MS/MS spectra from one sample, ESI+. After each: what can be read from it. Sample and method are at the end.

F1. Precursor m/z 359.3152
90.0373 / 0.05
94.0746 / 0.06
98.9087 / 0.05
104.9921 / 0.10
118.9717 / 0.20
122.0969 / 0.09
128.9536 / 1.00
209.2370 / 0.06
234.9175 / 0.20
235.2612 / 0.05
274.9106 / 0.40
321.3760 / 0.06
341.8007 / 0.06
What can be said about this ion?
Tentative composition C21H43O4+. This scan alone may not settle the call. Some main peaks are unassigned, so the spectrum may be mixed. Retention 711 s.

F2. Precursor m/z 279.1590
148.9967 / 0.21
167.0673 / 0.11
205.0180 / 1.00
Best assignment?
Composition C16H23O4+; not identified further. This scan alone may not settle the call. Some main peaks are unassigned, so the spectrum may be mixed. Retention 716 s.

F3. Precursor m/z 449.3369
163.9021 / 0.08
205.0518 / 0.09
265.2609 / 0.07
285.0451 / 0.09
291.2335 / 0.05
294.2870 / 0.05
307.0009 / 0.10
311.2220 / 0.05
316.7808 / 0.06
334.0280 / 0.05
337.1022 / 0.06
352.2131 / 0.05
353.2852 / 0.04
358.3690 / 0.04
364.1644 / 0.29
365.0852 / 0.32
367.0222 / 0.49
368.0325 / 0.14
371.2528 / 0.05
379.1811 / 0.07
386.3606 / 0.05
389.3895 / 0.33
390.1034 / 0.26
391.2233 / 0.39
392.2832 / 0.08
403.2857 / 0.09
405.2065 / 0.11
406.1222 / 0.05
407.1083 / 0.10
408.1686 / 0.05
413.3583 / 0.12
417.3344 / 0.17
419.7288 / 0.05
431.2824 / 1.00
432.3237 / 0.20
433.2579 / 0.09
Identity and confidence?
Tentative composition C26H45N2O4+. This scan alone may not settle the call. Some main peaks are unassigned, so the spectrum may be mixed. Retention 727 s.

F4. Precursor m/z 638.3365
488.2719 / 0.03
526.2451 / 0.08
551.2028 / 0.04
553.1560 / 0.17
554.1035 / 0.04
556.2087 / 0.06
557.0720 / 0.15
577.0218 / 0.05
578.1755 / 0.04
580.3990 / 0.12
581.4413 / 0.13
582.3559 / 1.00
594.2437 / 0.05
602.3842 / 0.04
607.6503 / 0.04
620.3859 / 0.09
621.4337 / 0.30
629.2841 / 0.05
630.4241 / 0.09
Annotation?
Tentative composition C33H54NO7P2+. Another ion of the same compound would help confirm this. Retention 743 s.

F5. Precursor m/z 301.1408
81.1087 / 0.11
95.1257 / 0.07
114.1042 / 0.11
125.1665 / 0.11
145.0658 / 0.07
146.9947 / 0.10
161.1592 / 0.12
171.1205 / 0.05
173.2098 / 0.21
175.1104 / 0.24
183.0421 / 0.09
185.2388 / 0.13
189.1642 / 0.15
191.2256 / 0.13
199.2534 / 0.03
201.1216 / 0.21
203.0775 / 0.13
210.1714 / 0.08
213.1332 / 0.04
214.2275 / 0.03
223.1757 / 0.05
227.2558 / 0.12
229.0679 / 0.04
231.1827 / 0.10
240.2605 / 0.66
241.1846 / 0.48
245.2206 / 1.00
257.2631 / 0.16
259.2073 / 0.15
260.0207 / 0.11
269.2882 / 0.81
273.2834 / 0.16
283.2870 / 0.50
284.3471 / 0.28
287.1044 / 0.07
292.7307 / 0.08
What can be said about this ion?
Tentative composition C16H22NaO4+. This scan alone may not settle the call. Some main peaks are unassigned, so the spectrum may be mixed. Retention 748 s.

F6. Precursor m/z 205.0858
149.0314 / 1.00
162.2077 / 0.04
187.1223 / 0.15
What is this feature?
Tentative composition C12H13O3+. This scan alone may not settle the call. Some main peaks are unassigned, so the spectrum may be mixed. Retention 750 s.

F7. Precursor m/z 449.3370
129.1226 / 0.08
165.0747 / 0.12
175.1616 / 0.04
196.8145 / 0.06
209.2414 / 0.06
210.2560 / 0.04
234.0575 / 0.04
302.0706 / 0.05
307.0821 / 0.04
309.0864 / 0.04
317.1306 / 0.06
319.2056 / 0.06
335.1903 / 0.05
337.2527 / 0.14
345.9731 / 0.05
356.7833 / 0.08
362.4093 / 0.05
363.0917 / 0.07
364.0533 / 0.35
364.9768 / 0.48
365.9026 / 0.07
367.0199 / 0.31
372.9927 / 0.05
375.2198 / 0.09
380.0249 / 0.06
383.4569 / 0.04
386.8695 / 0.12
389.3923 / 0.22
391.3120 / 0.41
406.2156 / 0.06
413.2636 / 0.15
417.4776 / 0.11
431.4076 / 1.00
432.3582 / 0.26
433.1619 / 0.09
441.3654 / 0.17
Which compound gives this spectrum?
Tentative composition C26H45N2O4+. This scan alone may not settle the call. Some main peaks are unassigned, so the spectrum may be mixed. Retention 751 s.

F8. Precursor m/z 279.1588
149.0233 / 1.00 "C8H5O3+"
220.9711 / 0.04
Which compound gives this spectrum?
C16H23O4+; most likely C16H22O4 as [M+H]+. No structure assigned. Class: Benzene and substituted derivatives. Estimated probability 0.98. Retention 755 s.
Ranked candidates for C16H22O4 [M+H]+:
  Dibutyl phthalate, CCCCOC(=O)c1ccccc1C(=O)OCCCC, p=0.30
  Diisobutyl phthalate, CC(C)COC(=O)c1ccccc1C(=O)OCC(C)C, p=0.11
  MEHP, CCCCC(CC)COC(=O)c1ccccc1C(=O)O, p=0.07
  Octyl hydrogen phthalate, CCCCCCCCOC(=O)c1ccccc1C(=O)O, p=0.05
  not listed, p=0.47

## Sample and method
Organism or sample type: Homo sapiens
Mass spectrometer: LTQ Velos ETD
Study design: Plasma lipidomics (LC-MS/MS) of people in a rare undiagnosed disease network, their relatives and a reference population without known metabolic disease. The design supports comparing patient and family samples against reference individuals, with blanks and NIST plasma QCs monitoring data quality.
Run details: clinical group: undiagnosed disease network participant (proband or relative); method: LC-MS/MS lipidomics positive mode; material: blood plasma
Data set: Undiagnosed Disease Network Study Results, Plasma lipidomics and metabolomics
